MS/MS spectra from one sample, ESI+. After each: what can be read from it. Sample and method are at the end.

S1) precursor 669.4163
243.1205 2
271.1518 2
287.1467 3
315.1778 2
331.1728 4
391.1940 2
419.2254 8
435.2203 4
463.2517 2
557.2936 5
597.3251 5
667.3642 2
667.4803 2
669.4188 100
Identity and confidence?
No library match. Candidate ion formulas, none certain: C34H62NaO11+ (score 0.10, explains 81%). Retention time: 5.3 min.

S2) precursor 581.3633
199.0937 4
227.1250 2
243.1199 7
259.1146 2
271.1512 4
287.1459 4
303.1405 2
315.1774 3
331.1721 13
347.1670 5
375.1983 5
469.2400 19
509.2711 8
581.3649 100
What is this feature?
[M+Na]+ of C30H54O9; best candidate, uncertain: Anapoe-X-114, CC(C)(C)CC(C)(C)c1ccc(OCCOCCOCCOCCOCCOCCOCCOCCO)cc1. Class: Benzene and substituted derivatives. (p = 0.61). Retention time: 5.3 min.
Structure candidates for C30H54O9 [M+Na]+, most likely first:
Anapoe-X-114, CC(C)(C)CC(C)(C)c1ccc(OCCOCCOCCOCCOCCOCCOCCOCCO)cc1: 0.61
other: 0.39
Annotated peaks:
199.0937 C8H16NaO4+
227.1250 C10H20NaO4+
243.1199 C10H20NaO5+
259.1146 C10H20NaO6+
271.1512 C12H24NaO5+
287.1459 C12H24NaO6+
303.1405 C12H24NaO7+
315.1774 C14H28NaO6+
331.1721 C14H28NaO7+
347.1670 C14H28NaO8+
375.1983 C16H32NaO8+
469.2400 C22H38NaO9+
509.2711 C25H42NaO9+ (loss of C5H12)
581.3649 precursor

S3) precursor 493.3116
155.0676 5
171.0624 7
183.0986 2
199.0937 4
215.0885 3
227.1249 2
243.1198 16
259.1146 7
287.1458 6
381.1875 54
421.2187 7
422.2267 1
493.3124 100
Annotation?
Best ion formula, uncertain: C26H46NaO7+. This spectrum alone may not be enough to confirm it. (p = 0.64). Retention time: 5.3 min.
Annotated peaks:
155.0676 C6H12NaO3+
171.0624 C6H12NaO4+
199.0937 C8H16NaO4+
215.0885 C8H16NaO5+
227.1249 C10H20NaO4+
243.1198 C10H20NaO5+
259.1146 C10H20NaO6+
287.1458 C12H24NaO6+
381.1875 C18H30NaO7+
421.2187 C21H34NaO7+ (loss of C5H12)
493.3124 precursor

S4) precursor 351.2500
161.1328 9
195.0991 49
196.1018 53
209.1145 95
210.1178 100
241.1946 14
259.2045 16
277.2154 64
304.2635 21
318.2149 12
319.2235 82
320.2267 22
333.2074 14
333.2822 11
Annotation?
Best ion formula, uncertain: C19H36NaO4+. Another ion of the same compound would help confirm this. (p = 0.81). Retention time: 5.4 min.
Annotated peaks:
161.1328 C12H17+
195.0991 C9H16NaO3+
209.1145 C10H18NaO3+
241.1946 C18H25+
259.2045 C18H27O+ (loss of CH9NaO3)
277.2154 C18H29O2+ (loss of CH7NaO2)
319.2235 C18H32NaO3+ (loss of CH4O)

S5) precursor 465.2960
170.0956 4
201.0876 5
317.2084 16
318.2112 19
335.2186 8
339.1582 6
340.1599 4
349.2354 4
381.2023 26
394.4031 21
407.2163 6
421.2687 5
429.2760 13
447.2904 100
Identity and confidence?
The ion is C28H42NaO4+. Another ion of the same compound would help confirm this. Retention time: 5.4 min.

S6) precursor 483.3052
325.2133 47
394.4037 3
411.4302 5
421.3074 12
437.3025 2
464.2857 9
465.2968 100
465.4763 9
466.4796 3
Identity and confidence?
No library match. Candidate ion formulas, none certain: C23H48O8P+ (score 0.54, explains 59%). The first would be C23H47O8P as [M+H]+. If C23H48O8P+: peaks explained: 465.2968 C23H46O7P+, 421.3074 C22H46O5P+, 325.2133 C15H34O5P+. Precursor loses H2O to 465.2968. Retention time: 5.4 min.

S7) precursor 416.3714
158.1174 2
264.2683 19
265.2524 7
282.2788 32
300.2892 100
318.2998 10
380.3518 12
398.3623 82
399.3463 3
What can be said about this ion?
Probably Cer 24:0;O3, C24H49NO4, as [M+H]+. (p = 0.84). Retention time: 5.4 min.
Annotated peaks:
282.2788 C18H36NO+
300.2892 C18H38NO2+
318.2998 C18H40NO3+ (loss of C6H10O)
380.3518 C24H46NO2+ (loss of 2 H2O)
398.3623 C24H48NO3+ (loss of H2O)

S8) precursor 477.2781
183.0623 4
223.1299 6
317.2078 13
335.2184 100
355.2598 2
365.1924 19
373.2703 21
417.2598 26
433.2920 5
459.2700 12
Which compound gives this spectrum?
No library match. No formula scored well. Precursor loses H2O to 459.2700, C2H4O2 to 417.2598. Retention time: 5.4 min.

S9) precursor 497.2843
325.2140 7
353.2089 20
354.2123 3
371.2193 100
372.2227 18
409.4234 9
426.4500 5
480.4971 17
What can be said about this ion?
Likely formula C28H42O6 ([M+Na]+, ion C28H42NaO6+). (p = 0.83). Retention time: 5.5 min.
Annotated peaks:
325.2140 C20H30NaO2+
353.2089 C21H30NaO3+
371.2193 C21H32NaO4+

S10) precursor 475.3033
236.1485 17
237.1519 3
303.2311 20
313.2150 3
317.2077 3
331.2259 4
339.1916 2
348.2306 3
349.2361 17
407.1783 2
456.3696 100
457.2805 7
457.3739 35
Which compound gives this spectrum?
Best ion formula, uncertain: C28H43O6+. Another ion of the same compound would help confirm this. Much of the strong signal is not assigned to this ion. Retention time: 5.5 min.

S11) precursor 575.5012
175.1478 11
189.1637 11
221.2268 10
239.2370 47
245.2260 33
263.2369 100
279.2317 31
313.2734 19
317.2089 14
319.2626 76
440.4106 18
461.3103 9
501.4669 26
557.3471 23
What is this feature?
Best ion formula, uncertain: C37H67O4+. Retention time: 5.6 min.
Annotated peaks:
175.1478 C13H19+
189.1637 C14H21+
221.2268 C16H29+
239.2370 C16H31O+
245.2260 C18H29+
263.2369 C18H31O+
279.2317 C18H31O2+
313.2734 C19H37O3+
319.2626 C21H35O2+
501.4669 C34H61O2+ (loss of C3H6O2)

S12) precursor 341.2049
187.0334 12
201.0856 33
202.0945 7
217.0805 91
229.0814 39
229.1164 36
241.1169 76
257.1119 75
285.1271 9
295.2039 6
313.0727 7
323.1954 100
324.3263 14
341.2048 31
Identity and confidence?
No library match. No formula scored well. Precursor loses H2O to 323.1954. Retention time: 5.6 min.

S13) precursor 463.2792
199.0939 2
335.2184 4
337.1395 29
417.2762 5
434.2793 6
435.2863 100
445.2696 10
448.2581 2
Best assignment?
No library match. Candidate ion formulas, none certain: C28H40NaO4+ (score 0.28, explains 85%). Precursor loses H2O to 445.2696, CO to 435.2863. Retention time: 5.6 min.

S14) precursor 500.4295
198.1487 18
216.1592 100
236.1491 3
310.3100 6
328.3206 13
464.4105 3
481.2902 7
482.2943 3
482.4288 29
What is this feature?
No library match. Candidate ion formulas, none certain: C29H58NO5+ (score 0.56, explains 71%). If C29H58NO5+: fragments: 328.3206 C20H42NO2+, 310.3100 C20H40NO+, 216.1592 C11H22NO3+, 198.1487 C11H20NO2+. Retention time: 5.6 min.

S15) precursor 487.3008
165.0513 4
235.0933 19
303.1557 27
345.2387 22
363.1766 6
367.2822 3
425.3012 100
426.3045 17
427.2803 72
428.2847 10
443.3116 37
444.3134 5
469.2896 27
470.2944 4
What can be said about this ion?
Best ion formula, uncertain: C27H44NaO6+. (p = 0.83). Retention time: 5.6 min.
Annotated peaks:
235.0933 C11H16NaO4+
303.1557 C16H24NaO4+
345.2387 C20H34NaO3+
363.1766 C18H28NaO6+
425.3012 C26H42NaO3+ (loss of CH2O3)
427.2803 C25H40NaO4+ (loss of C2H4O2)
443.3116 C26H44NaO4+ (loss of CO2)

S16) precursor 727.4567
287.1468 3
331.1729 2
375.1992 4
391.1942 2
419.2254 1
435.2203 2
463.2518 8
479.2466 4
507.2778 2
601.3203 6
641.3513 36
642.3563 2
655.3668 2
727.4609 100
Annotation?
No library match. Candidate ion formulas, none certain: C37H68NaO12+ (score 0.13, explains 87%). Retention time: 5.7 min.

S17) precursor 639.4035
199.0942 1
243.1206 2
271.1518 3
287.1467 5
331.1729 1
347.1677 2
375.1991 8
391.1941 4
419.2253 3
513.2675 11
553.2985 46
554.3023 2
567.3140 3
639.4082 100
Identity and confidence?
Best ion formula, uncertain: C33H60NaO10+. (p = 0.67). Retention time: 5.7 min.
Annotated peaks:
271.1518 C12H24NaO5+
287.1467 C12H24NaO6+
375.1991 C16H32NaO8+
391.1941 C16H32NaO9+
419.2253 C18H36NaO9+
513.2675 C24H42NaO10+
553.2985 C27H46NaO10+ (loss of C6H14)
567.3140 C28H48NaO10+ (loss of C5H12)
639.4082 precursor

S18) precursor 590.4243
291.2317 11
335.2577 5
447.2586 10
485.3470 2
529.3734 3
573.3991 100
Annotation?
Best ion formula, uncertain: C31H60NO9+. (p = 0.57). Retention time: 5.7 min.
Structure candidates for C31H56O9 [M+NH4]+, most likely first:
CCCCCCCCCc1ccc(OCCOCCOCCOCCOCCOCCOCCOCCO)cc1: 0.13
CCCCCCC(C)(C)c1ccc(OCCOCCOCCOCCOCCOCCOCCOCCO)cc1: 0.07
other: 0.80
Annotated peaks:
291.2317 C19H31O2+
447.2586 C22H39O9+
573.3991 C31H57O9+ (loss of NH3)

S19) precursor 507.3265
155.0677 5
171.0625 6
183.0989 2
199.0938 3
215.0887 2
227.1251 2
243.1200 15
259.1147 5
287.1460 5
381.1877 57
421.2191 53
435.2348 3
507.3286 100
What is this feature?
Likely formula C27H48O7 ([M+Na]+, ion C27H48NaO7+). (p = 0.84). Retention time: 5.7 min.
Structure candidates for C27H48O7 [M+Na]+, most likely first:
CCCCCCC(C)(C)c1ccc(OCCOCCOCCOCCOCCOCCO)cc1: 0.19
CCC(C)(CC(C)(C)C)c1ccc(OCCOCCOCCOCCOCCOCCO)cc1 (in silico): 0.04
CCCCCC(C)(CC)c1ccc(OCCOCCOCCOCCOCCOCCO)cc1: 0.03
CCC(C)(C)CC(C)(C)c1ccc(OCCOCCOCCOCCOCCOCCO)cc1 (in silico): 0.03
other: 0.71
Annotated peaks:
155.0677 C6H12NaO3+
171.0625 C6H12NaO4+
199.0938 C8H16NaO4+
215.0887 C8H16NaO5+
243.1200 C10H20NaO5+
259.1147 C10H20NaO6+
287.1460 C12H24NaO6+
381.1877 C18H30NaO7+
421.2191 C21H34NaO7+ (loss of C6H14)
435.2348 C22H36NaO7+ (loss of C5H12)
507.3286 precursor

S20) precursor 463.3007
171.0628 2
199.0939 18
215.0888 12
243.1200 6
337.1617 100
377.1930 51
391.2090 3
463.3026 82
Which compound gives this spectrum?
Tentatively CCCCCCC(C)(C)c1ccc(OCCOCCOCCOCCOCCO)cc1 or a related isomer (C25H44O6, [M+Na]+). Class: Benzene and substituted derivatives. (p = 0.51). Retention time: 5.7 min.
Structure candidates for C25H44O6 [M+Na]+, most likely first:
CCCCCCC(C)(C)c1ccc(OCCOCCOCCOCCOCCO)cc1: 0.28
CCC(C)(CC(C)(C)C)c1ccc(OCCOCCOCCOCCOCCO)cc1 (in silico): 0.04
other: 0.68
Annotated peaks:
199.0939 C8H16NaO4+
215.0888 C8H16NaO5+
243.1200 C10H20NaO5+
337.1617 C16H26NaO6+
377.1930 C19H30NaO6+ (loss of C6H14)
463.3026 precursor

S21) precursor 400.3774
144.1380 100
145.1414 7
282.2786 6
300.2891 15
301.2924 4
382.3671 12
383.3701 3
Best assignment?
Tentatively the lipid Cer 24:0;O2 (C24H49NO3, [M+H]+). (p = 0.64). Retention time: 5.8 min.
Annotated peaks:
144.1380 C8H18NO+
282.2786 C18H36NO+
300.2891 C18H38NO2+
382.3671 C24H48NO2+ (loss of H2O)

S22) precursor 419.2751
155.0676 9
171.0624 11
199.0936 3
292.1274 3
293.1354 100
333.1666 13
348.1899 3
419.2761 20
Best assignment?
Likely formula C23H40O5 ([M+Na]+, ion C23H40NaO5+). (p = 0.75). Retention time: 5.8 min.
Annotated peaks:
155.0676 C6H12NaO3+
171.0624 C6H12NaO4+
293.1354 C14H22NaO5+
333.1666 C17H26NaO5+ (loss of C6H14)
419.2761 precursor

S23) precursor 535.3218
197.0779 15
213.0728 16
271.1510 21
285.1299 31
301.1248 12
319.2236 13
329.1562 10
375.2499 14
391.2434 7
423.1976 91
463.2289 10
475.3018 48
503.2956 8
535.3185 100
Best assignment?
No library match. Candidate ion formulas, none certain: C28H48NaO8+ (score 0.28, explains 87%). Precursor loses C2H4O2 to 475.3018. Retention time: 5.8 min.

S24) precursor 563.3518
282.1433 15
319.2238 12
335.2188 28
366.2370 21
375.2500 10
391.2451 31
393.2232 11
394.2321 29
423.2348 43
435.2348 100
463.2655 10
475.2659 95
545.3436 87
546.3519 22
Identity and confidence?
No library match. Candidate ion formulas, none certain: C30H52NaO8+ (score 0.16, explains 98%). Precursor loses H2O to 545.3436. Retention time: 5.8 min.

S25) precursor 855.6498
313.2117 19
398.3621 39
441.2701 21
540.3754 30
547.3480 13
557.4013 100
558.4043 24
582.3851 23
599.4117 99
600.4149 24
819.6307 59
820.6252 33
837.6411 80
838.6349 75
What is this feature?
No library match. No formula scored well. Precursor loses H2O to 837.6411, 2 H2O to 819.6307. Retention time: 5.8 min.

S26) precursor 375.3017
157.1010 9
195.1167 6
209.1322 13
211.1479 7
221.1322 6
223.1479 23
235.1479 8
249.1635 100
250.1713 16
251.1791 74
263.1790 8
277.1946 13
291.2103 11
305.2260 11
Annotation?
The ion is C28H39+. This scan alone may not settle the call. (p = 0.94). Retention time: 5.8 min.
Annotated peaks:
157.1010 C12H13+
195.1167 C15H15+
209.1322 C16H17+
211.1479 C16H19+
221.1322 C17H17+
223.1479 C17H19+
235.1479 C18H19+
249.1635 C19H21+
250.1713 C19H22+•
251.1791 C19H23+
263.1790 C20H23+
277.1946 C21H25+ (loss of C7H14)
291.2103 C22H27+ (loss of C6H12)
305.2260 C23H29+ (loss of C5H10)

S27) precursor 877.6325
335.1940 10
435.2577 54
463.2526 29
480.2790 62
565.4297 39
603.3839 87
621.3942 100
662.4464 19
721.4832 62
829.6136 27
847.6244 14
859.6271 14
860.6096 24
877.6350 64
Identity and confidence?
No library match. No formula scored well. Precursor loses NH3 to 860.6096, CH2O to 847.6244. Retention time: 5.9 min.

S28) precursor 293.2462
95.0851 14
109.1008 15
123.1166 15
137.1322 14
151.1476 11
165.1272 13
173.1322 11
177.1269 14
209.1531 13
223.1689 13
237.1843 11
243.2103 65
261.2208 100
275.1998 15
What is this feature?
Tentatively the lipid FA 18:3 methyl ester (C19H32O2, [M+H]+). (p = 0.68). Retention time: 5.9 min.
Annotated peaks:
95.0851 C7H11+
109.1008 C8H13+
123.1166 C9H15+
137.1322 C10H17+
151.1476 C11H19+
165.1272 C11H17O+
177.1269 C12H17O+
209.1531 C13H21O2+ (loss of C6H12)
223.1689 C14H23O2+ (loss of C5H10)
237.1843 C15H25O2+ (loss of C4H8)
243.2103 C18H27+ (loss of CH6O2)
261.2208 C18H29O+ (loss of CH4O)

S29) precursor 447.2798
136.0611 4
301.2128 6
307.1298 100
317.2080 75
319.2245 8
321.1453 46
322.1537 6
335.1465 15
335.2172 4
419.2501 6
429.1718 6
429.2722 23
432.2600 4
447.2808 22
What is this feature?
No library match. Candidate ion formulas, none certain: C23H40N2NaO5+ (score 0.11, explains 41%). Retention time: 5.9 min.

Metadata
Organism: Aspergillus sp. 3G and Phellinus noxius
MS platform: LTQ Orbitrap Elite
Preparation in this study: Coculture extract analysed by LC-MS/MS on an LTQ Orbitrap Elite in positive mode.
Strain: 3G
Treatment: co-culture with Phellinus noxius
Method: positive mode, LTQ Orbitrap Elite
Dataset: Aspergillus 3G cocultured with Phellinus noxius
